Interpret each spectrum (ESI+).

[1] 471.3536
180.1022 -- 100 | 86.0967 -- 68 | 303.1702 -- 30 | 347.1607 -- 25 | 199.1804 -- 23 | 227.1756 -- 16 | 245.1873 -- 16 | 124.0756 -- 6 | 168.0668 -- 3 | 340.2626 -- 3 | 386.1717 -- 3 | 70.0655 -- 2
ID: Ion C24H47N4O5+, likely [M+H]+ of C24H46N4O5; structure open. tR 3.7 min.
Annotated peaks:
- 86.0967 = C5H12N+
- 124.0756 = C7H10NO+
- 180.1022 = C10H14NO2+
- 199.1804 = C11H23N2O+
- 227.1756 = C12H23N2O2+
- 245.1873 = C12H25N2O3+

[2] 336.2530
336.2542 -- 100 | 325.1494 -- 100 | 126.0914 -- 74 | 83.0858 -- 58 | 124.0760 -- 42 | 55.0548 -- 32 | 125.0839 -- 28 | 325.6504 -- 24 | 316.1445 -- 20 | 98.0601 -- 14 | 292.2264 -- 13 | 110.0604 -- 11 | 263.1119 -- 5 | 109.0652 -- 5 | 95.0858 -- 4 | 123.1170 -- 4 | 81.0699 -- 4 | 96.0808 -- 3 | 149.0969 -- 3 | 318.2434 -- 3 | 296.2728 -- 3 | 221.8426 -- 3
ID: Ion C20H34NO3+, likely [M+H]+ of C20H33NO3; structure open. tR 3.8 min.
Annotated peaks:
- 55.0548 = C4H7+
- 83.0858 = C6H11+
- 95.0858 = C7H11+
- 98.0601 = C5H8NO+
- 109.0652 = C7H9O+
- 110.0604 = C6H8NO+
- 123.1170 = C9H15+
- 124.0760 = C7H10NO+
- 126.0914 = C7H12NO+
- 292.2264 = C18H30NO2+
- 336.2542 = precursor

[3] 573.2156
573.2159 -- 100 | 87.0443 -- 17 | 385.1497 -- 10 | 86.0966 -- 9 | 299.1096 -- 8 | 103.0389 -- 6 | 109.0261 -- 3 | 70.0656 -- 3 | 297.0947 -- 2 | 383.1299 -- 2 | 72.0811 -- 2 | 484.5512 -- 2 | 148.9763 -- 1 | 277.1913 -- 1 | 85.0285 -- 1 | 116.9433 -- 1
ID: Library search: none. No formula scored well. Low-mass fragments fit 103.0389 C4H7O3+, 87.0443 C4H7O2+, 86.0966 C5H12N+, 85.0285 C4H5O2+, 72.0811 C4H10N+, 70.0656 C4H8N+. Commonly read as 86.0966 (leucine or isoleucine immonium), 70.0656 (proline immonium), though other structures fit. tR 3.8 min.

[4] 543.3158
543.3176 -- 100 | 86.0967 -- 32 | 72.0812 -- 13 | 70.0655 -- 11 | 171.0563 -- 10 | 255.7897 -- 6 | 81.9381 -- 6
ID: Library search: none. No formula scored well. Low-mass fragments fit 86.0967 C5H12N+, 72.0812 C4H10N+, 70.0655 C4H8N+. Commonly read as 86.0967 (leucine or isoleucine immonium), 70.0655 (proline immonium), though other structures fit. tR 3.9 min.

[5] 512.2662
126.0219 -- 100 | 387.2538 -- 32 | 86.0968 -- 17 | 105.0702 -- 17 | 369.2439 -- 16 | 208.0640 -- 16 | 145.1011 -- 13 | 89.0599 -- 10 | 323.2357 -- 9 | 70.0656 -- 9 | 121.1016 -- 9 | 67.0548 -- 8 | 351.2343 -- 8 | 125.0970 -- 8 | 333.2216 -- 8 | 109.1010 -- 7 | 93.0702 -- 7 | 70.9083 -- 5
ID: Ion C26H42NO7S+, likely [M+H]+ of C26H41NO7S; structure open. tR 3.9 min.
Annotated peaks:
- 67.0548 = C5H7+
- 70.0656 = C4H8N+
- 86.0968 = C5H12N+
- 93.0702 = C7H9+
- 105.0702 = C8H9+
- 109.1010 = C8H13+
- 121.1016 = C9H13+
- 125.0970 = C8H13O+
- 126.0219 = C2H8NO3S+
- 145.1011 = C11H13+
- 208.0640 = C7H14NO4S+
- 323.2357 = C23H31O+
- 333.2216 = C24H29O+
- 351.2343 = C21H35O2S+
- 387.2538 = C24H35O4+

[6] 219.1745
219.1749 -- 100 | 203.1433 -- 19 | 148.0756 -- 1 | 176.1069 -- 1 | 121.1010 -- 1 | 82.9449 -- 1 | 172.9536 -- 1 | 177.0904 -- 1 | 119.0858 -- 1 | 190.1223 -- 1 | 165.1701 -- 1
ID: Composition C15H23O+; not identified further. This scan alone may not settle the call. tR 4.0 min.
Ranked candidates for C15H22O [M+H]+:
- beta-Sinensal, C=CC(=C)CCC=C(C)CCC=C(C)C=O 0.26
- C=C(C)C1(CCC=C=O)CCC(C)=CC1C 0.05
- Nootkatone, C=C(C)C1CCC2=CC(=O)CC(C)C2(C)C1 0.05
- none of these 0.64
Annotated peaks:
- 121.1010 = C9H13+
- 203.1433 = C14H19O+
- 219.1749 = precursor

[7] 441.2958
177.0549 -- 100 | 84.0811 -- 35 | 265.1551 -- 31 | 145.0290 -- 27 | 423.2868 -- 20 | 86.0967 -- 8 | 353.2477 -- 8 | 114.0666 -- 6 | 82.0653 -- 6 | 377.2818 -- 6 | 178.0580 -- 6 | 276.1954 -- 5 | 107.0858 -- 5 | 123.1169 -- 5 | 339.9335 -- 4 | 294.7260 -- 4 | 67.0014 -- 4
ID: Best ion formula, uncertain: C23H41N2O6+. This ion alone may not settle the call. tR 4.1 min.
Annotated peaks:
- 82.0653 = C5H8N+
- 84.0811 = C5H10N+
- 86.0967 = C5H12N+
- 107.0858 = C8H11+
- 123.1169 = C9H15+
- 145.0290 = C9H5O2+
- 177.0549 = C10H9O3+
- 265.1551 = C14H21N2O3+
- 276.1954 = C17H26NO2+
- 377.2818 = C22H37N2O3+
- 423.2868 = C23H39N2O5+

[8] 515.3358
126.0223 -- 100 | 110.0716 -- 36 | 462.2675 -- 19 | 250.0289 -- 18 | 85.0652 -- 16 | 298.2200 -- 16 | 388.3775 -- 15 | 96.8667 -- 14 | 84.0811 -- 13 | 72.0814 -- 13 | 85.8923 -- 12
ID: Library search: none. No formula scored well. Low-mass fragments fit 85.0652 C5H9O+, 84.0811 C5H10N+, 72.0814 C4H10N+. tR 4.1 min.

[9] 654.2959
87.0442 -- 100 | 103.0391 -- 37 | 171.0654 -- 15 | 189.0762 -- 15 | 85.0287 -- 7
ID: Best ion formula, uncertain: C28H48NO16+. tR 4.1 min.
Annotated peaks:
- 85.0287 = C4H5O2+
- 87.0442 = C4H7O2+
- 103.0391 = C4H7O3+
- 171.0654 = C8H11O4+
- 189.0762 = C8H13O5+

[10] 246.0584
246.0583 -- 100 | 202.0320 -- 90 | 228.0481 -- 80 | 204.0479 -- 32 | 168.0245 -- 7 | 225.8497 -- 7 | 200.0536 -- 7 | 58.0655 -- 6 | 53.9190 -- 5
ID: Ion C13H12NO2S+, likely [M+H]+ of C13H11NO2S; structure open. tR 4.2 min.
Annotated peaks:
- 200.0536 = C12H10NS+
- 202.0320 = C11H8NOS+
- 204.0479 = C11H10NOS+
- 228.0481 = C13H10NOS+
- 246.0583 = precursor

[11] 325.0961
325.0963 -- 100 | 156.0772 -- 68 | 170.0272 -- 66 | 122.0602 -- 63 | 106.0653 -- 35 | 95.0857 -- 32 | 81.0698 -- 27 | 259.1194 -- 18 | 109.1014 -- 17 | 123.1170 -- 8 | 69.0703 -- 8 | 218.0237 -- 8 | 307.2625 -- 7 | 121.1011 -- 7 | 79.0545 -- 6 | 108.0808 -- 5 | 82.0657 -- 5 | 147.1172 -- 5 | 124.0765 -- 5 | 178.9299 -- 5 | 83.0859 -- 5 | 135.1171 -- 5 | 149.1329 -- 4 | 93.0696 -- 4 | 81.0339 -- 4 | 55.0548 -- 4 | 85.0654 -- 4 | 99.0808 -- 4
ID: Ion C13H17N4O4S+, likely [M+H]+ of C13H16N4O4S; structure open. Likely class: Benzene and substituted derivatives. This scan alone may not settle the call. tR 4.2 min.
Ranked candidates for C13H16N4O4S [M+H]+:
- CNc1ccc(S(=O)(=O)Nc2cc(OC)nc(OC)n2)cc1 (in silico) 0.13
- none of these 0.87
Annotated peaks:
- 55.0548 = C4H7+
- 69.0703 = C5H9+
- 79.0545 = C6H7+
- 81.0339 = C5H5O+
- 81.0698 = C6H9+
- 82.0657 = C5H8N+
- 83.0859 = C6H11+
- 85.0654 = C5H9O+
- 93.0696 = C7H9+
- 95.0857 = C7H11+
- 99.0808 = C6H11O+
- 106.0653 = C7H8N+
- 108.0808 = C7H10N+
- 109.1014 = C8H13+
- 121.1011 = C9H13+
- 122.0602 = C7H8NO+
- 123.1170 = C9H15+
- 124.0765 = C7H10NO+
- 135.1171 = C10H15+
- 147.1172 = C11H15+
- 149.1329 = C11H17+
- 156.0772 = C6H10N3O2+
- 170.0272 = C7H8NO2S+
- 218.0237 = C6H8N3O4S+
- 259.1194 = C13H15N4O2+
- 325.0963 = precursor

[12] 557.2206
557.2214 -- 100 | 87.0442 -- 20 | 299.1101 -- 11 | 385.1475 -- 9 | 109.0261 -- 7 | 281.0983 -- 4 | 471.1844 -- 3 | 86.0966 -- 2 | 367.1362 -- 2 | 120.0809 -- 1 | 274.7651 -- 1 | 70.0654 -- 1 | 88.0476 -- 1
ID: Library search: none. No formula scored well. Low-mass fragments fit 120.0809 C8H10N+, 87.0442 C4H7O2+, 86.0966 C5H12N+, 70.0654 C4H8N+. tR 4.2 min.

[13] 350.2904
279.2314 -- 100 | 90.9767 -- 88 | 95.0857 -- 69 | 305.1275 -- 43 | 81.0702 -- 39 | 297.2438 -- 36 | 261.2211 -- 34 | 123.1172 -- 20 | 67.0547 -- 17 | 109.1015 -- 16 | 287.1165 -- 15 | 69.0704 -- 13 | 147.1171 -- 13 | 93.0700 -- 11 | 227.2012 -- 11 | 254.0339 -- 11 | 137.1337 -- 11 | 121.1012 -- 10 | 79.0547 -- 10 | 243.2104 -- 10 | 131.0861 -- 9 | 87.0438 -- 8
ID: Ion C18H40NO5+, likely [M+NH4]+ of C18H36O5; structure open. tR 4.3 min.
Ranked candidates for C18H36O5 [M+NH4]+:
- Isophloionolic acid, O=C(O)CCCCCCCC(O)C(O)CCCCCCCCO 0.18
- none of these 0.82
Annotated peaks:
- 67.0547 = C5H7+
- 69.0704 = C5H9+
- 79.0547 = C6H7+
- 81.0702 = C6H9+
- 87.0438 = C4H7O2+
- 93.0700 = C7H9+
- 95.0857 = C7H11+
- 109.1015 = C8H13+
- 121.1012 = C9H13+
- 123.1172 = C9H15+
- 131.0861 = C10H11+
- 147.1171 = C11H15+
- 261.2211 = C18H29O+
- 279.2314 = C18H31O2+
- 297.2438 = C18H33O3+

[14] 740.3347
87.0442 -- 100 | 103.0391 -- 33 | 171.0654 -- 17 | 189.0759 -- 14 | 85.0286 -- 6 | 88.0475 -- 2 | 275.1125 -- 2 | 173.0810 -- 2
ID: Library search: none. Formula candidates: C32H54NO18+ (score 0.77, explains 95%). Top candidate: [M+NH4]+ of C32H50O18. Assuming C32H54NO18+: main product ions: 189.0759 C8H13O5+, 171.0654 C8H11O4+, 103.0391 C4H7O3+, 87.0442 C4H7O2+, 85.0286 C4H5O2+. tR 4.5 min.

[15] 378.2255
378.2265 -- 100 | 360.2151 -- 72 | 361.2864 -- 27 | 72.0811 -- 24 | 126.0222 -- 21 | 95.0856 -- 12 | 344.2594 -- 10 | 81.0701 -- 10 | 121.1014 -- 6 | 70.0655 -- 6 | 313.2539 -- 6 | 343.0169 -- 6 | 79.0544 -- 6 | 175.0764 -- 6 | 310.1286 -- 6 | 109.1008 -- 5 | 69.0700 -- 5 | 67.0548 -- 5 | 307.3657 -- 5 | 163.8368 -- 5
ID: Best ion formula, uncertain: C19H33NNaO5+. tR 4.5 min.
Annotated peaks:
- 67.0548 = C5H7+
- 69.0700 = C5H9+
- 70.0655 = C4H8N+
- 72.0811 = C4H10N+
- 79.0544 = C6H7+
- 81.0701 = C6H9+
- 95.0856 = C7H11+
- 109.1008 = C8H13+
- 121.1014 = C9H13+
- 175.0764 = C11H11O2+
- 360.2151 = C19H31NNaO4+
- 378.2265 = precursor
